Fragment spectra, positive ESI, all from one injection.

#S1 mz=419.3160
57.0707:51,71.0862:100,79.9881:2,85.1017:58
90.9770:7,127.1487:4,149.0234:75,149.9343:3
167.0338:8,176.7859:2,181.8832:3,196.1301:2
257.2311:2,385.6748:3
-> Ion C26H43O4+, likely [M+H]+ of C26H42O4; structure open. It comes off at 0.5 min.
Structure candidates for C26H42O4 [M+H]+, most likely first: 30% Diisononyl phthalate, CC(C)CCCCCCOC(=O)c1ccccc1C(=O)OCCCCCCC(C)C; 5% Bis(3,5,5-trimethylhexyl) phthalate, CC(CCOC(=O)c1ccccc1C(=O)OCCC(C)CC(C)(C)C)CC(C)(C)C; 3% bis(2,4-dimethylheptyl) benzene-1,2-dicarboxylate, CCCC(C)CC(C)COC(=O)c1ccccc1C(=O)OCC(C)CC(C)CCC; 62% not listed
Peaks: 57.0707 C4H9+; 71.0862 C5H11+; 85.1017 C6H13+; 127.1487 C9H19+; 149.0234 C8H5O3+; 167.0338 C8H7O4+

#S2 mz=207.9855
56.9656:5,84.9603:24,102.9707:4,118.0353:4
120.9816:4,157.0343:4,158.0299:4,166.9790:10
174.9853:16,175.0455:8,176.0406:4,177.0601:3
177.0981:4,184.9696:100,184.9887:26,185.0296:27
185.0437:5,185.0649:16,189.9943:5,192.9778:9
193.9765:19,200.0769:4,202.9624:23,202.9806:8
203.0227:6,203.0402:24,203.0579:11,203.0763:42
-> Reads as inorganic or metal-containing ion. A better scan would help confirm this. It comes off at 0.6 min.

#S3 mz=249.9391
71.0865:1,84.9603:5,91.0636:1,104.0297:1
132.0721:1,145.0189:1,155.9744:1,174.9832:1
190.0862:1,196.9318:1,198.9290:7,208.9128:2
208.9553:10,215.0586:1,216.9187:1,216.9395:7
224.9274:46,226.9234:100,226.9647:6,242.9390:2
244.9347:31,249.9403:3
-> Reads as inorganic or metal-containing ion. It comes off at 0.5 min.

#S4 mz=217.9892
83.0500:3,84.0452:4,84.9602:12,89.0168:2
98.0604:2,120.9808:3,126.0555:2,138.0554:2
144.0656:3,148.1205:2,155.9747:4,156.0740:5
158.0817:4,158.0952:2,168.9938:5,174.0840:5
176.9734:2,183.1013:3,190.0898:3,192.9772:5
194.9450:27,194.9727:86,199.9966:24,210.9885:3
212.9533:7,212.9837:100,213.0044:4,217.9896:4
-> Reads as inorganic or metal-containing ion. It comes off at 0.4 min.

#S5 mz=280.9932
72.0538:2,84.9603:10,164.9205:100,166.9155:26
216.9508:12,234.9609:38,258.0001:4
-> Reads as inorganic or metal-containing ion. It comes off at 0.6 min.

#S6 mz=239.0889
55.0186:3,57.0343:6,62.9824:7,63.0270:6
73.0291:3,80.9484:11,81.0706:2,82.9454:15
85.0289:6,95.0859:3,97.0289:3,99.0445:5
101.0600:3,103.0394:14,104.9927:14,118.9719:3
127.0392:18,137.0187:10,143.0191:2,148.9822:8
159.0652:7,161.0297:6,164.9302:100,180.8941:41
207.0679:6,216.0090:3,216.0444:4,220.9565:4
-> The ion is C10H16NaO5+. This ion alone may not settle the call. Some main peaks are unassigned, so the spectrum may be mixed. It comes off at 0.6 min.

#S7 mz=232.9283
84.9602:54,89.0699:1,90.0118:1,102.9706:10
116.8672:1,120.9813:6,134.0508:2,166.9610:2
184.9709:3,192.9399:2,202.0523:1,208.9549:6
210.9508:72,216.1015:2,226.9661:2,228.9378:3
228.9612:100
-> Reads as inorganic or metal-containing ion. It comes off at 0.5 min.

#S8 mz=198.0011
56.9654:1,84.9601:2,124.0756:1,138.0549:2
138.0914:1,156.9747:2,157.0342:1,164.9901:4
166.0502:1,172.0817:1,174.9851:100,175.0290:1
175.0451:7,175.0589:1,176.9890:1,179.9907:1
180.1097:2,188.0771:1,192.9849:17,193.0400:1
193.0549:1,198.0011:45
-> Probably not a sample metabolite as such: calcium adduct ion, CaC5H8N3OS+. It comes off at 0.6 min.

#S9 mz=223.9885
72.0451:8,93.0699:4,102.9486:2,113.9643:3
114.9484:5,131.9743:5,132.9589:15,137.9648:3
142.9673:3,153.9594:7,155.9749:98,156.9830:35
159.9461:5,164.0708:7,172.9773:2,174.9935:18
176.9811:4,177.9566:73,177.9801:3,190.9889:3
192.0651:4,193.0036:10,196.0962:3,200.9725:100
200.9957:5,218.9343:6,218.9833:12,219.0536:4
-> Reads as inorganic or metal-containing ion. It comes off at 0.5 min.

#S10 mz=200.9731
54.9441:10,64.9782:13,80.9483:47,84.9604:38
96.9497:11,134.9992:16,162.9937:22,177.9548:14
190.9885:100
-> Probably not a sample metabolite as such: calcium adduct ion, CaC8H3NO3+. A better scan would help confirm this. It comes off at 0.6 min.

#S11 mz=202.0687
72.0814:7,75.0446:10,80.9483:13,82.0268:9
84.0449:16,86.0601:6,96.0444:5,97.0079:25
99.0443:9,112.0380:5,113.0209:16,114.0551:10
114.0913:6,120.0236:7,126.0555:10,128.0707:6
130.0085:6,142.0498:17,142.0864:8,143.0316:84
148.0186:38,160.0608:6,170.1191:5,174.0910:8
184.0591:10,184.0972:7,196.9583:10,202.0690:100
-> Ion formula probably C6H13NNaO5+. This spectrum alone may not be enough to confirm it. It comes off at 0.6 min.
Structure candidates for C6H13NO5 [M+Na]+, most likely first: 42% Glucosamine, NC1C(O)OC(CO)C(O)C1O; 7% 2-amino-3,4,5,6-tetrahydroxyhexanal, NC(C=O)C(O)C(O)C(O)CO; 51% not listed
Peaks: 72.0814 C4H10N+; 75.0446 C3H7O2+; 82.0268 C2H5NNaO+; 84.0449 C4H6NO+; 86.0601 C4H8NO+; 96.0444 C5H6NO+; 99.0443 C5H7O2+; 112.0380 C3H7NNaO2+; 113.0209 C3H6NaO3+; 114.0551 C5H8NO2+; 126.0555 C6H8NO2+; 128.0707 C6H10NO2+; 142.0498 C6H8NO3+; 143.0316 C4H8NaO4+; 160.0608 C6H10NO4+; 184.0591 C6H11NNaO4+; 202.0690 C6H13NNaO5+ (precursor)

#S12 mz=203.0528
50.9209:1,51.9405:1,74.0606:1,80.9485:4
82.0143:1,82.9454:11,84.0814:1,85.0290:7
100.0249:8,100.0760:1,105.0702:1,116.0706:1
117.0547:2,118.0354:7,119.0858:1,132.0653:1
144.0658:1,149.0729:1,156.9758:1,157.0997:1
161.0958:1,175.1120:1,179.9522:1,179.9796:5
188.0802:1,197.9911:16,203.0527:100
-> Ion formula probably C6H12NaO6+. It comes off at 0.6 min.

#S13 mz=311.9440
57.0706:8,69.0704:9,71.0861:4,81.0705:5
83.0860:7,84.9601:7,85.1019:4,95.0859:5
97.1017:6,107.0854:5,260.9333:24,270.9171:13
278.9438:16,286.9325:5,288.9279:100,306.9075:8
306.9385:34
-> Reads as inorganic or metal-containing ion. It comes off at 0.5 min.

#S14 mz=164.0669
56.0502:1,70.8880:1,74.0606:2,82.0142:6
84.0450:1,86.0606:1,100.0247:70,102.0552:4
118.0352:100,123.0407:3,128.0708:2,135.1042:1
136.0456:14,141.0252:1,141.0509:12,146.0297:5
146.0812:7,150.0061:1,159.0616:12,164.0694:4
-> Probably not a sample metabolite as such: magnesium adduct ion, MgC6H10N3O+. It comes off at 0.6 min.

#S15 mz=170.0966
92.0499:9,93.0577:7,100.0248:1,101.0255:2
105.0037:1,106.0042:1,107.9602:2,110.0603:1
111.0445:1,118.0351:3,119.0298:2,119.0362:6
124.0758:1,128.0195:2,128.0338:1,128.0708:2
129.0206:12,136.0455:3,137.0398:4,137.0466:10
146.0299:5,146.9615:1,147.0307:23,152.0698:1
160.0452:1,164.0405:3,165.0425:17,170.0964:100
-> Ion formula probably C12H12N+. A better scan would help confirm this. It comes off at 0.6 min.

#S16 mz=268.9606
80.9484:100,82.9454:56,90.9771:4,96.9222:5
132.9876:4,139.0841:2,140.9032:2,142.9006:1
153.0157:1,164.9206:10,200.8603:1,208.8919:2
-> Reads as inorganic or metal-containing ion. It comes off at 0.6 min.

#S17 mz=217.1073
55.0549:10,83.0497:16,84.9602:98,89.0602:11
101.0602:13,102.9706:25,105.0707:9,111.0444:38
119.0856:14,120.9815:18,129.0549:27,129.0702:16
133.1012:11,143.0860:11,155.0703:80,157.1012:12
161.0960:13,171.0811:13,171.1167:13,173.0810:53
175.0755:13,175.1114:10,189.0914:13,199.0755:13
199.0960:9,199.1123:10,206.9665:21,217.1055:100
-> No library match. No confident formula. Neutral losses: C6H10O5 to 55.0549. Fragments with one fitting formula: 155.0703 C8H11O3+, 129.0549 C6H9O3+, 111.0444 C6H7O2+, 105.0707 C8H9+, 101.0602 C5H9O2+, 89.0602 C4H9O2+, 83.0497 C5H7O+. It comes off at 0.4 min.

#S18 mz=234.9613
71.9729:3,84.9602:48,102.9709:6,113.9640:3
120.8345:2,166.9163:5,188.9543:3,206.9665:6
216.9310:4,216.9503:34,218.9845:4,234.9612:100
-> Reads as inorganic or metal-containing ion. It comes off at 0.6 min.

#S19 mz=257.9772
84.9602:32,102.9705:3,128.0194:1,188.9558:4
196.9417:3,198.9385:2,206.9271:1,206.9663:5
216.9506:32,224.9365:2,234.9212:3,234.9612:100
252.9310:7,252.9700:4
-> Reads as inorganic or metal-containing ion. It comes off at 0.6 min.

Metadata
Source given for the study: environmental samples
Sample metadata: material: algae extract 5% in marine DOM; method: laboratory 7; extract: PPL solid-phase extraction
Data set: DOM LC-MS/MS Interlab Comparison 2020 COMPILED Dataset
